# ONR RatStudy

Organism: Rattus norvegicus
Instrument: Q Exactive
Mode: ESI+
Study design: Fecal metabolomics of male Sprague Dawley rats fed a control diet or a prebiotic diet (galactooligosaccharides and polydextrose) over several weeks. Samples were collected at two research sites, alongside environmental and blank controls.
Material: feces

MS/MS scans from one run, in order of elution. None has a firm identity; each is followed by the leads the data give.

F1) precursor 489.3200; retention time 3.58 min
489.3190 <1.00> [C27H46NaO6+ (precursor)];
180.1019 <0.27>;
447.2714 <0.08> [C24H40NaO6+ (C3H6 lost)];
109.1011 <0.08> [C8H13+];
95.0854 <0.08> [C7H11+];
121.1010 <0.07> [C9H13+];
81.0702 <0.07> [C6H9+];
107.0854 <0.06> [C8H11+];
133.1010 <0.06> [C10H13+];
147.1171 <0.05> [C11H15+];
145.1010 <0.05> [C11H13+];
130.0500 <0.05>;
93.0700 <0.05> [C7H9+];
137.0959 <0.04> [C9H13O+];
123.1168 <0.04> [C9H15+];
159.1165 <0.04> [C12H15+];
85.0650 <0.04> [C5H9O+];
105.0701 <0.04> [C8H9+];
135.1168 <0.03> [C10H15+];
119.0856 <0.03> [C9H11+];
471.3117 <0.03>;
161.1329 <0.03> [C12H17+];
69.0703 <0.02> [C5H9+];
99.0805 <0.02> [C6H11O+];
157.1015 <0.02> [C12H13+];
67.0546 <0.02> [C5H7+];
448.2783 <0.02>;
173.1328 <0.02> [C13H17+];
187.1488 <0.02> [C14H19+];
125.0961 <0.02> [C8H13O+];
209.1337 <0.02> [C16H17+];
211.1474 <0.02> [C16H19+];
445.2961 <0.02>;
201.1638 <0.02> [C15H21+];
131.0859 <0.02> [C10H11+];
149.1324 <0.02> [C11H17+]
Identity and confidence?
C27H46NaO6+; most likely C27H46O6 as [M+Na]+. No structure assigned. (p = 0.75)

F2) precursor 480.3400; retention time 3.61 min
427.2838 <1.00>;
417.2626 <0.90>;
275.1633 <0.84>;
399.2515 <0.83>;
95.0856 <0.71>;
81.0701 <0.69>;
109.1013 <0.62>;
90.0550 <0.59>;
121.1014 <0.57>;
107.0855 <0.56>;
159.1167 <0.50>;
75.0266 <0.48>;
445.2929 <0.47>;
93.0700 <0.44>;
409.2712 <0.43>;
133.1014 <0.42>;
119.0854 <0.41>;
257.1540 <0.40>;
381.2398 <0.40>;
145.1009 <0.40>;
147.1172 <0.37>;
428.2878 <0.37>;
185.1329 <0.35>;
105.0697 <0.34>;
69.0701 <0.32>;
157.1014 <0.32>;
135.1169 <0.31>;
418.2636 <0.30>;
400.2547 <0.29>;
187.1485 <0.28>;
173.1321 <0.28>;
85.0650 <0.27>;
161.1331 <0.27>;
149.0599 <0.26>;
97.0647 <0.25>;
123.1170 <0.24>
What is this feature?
Fragments with one fitting formula: 173.1321 C13H17+, 161.1331 C12H17+, 159.1167 C12H15+, 157.1014 C12H13+, 147.1172 C11H15+, 145.1009 C11H13+, 135.1169 C10H15+, 133.1014 C10H13+, 123.1170 C9H15+, 121.1014 C9H13+, 119.0854 C9H11+, 109.1013 C8H13+, 107.0855 C8H11+, 105.0697 C8H9+, 95.0856 C7H11+, 93.0700 C7H9+, 90.0550 C3H8NO2+, 81.0701 C6H9+, 69.0701 C5H9+.

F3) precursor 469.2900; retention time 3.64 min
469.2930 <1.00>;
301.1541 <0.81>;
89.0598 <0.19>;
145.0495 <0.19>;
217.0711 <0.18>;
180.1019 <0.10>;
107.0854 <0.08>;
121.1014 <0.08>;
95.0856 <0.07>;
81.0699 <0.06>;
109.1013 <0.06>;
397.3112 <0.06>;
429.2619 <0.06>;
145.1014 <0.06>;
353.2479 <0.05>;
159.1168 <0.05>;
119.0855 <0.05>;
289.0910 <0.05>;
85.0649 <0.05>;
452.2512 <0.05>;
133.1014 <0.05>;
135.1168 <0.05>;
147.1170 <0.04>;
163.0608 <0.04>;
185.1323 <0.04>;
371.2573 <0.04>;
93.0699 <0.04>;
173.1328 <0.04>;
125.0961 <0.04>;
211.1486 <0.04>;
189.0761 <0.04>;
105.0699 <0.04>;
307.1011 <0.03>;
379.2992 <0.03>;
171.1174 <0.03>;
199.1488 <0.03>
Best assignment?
Ion formula probably C27H42NaO5+. A better scan would help confirm this.
